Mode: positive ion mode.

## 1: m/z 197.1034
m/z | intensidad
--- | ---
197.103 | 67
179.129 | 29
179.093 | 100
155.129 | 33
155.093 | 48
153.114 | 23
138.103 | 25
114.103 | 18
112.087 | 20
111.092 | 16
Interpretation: Tentative composition C8H13N4O2+. It comes off at 1079 s. Collision energy 20.
Fragment ions: m/z 197.103 precursor; m/z 179.093 C8H11N4O+; m/z 155.093 C6H11N4O+; m/z 153.114 C7H13N4+; m/z 138.103 C7H12N3+; m/z 114.103 C5H12N3+; m/z 112.087 C5H10N3+; m/z 111.092 C6H11N2+

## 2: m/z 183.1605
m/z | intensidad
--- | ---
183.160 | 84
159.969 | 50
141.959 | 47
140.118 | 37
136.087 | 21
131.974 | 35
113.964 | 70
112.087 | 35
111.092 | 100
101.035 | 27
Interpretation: Ion C9H19N4+, likely [M+H]+ of C9H18N4; structure open. The spectrum may be mixed. It comes off at 1080 s. Collision energy 20.

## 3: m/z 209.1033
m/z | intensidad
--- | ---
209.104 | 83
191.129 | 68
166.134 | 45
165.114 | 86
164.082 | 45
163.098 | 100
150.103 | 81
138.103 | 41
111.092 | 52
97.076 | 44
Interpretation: Tentative composition C9H13N4O2+. The spectrum may be mixed. It comes off at 1080 s. Collision energy 20.
Fragment ions: m/z 209.104 precursor; m/z 165.114 C8H13N4+; m/z 164.082 C8H10N3O+; m/z 163.098 C8H11N4+; m/z 150.103 C8H12N3+; m/z 138.103 C7H12N3+; m/z 111.092 C6H11N2+; m/z 97.076 C5H9N2+

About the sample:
Acquired on: Thermo Q Exactive HF hybrid Orbitrap
Run type: pooled QC
Sample: material: Phytoplankton
Dataset: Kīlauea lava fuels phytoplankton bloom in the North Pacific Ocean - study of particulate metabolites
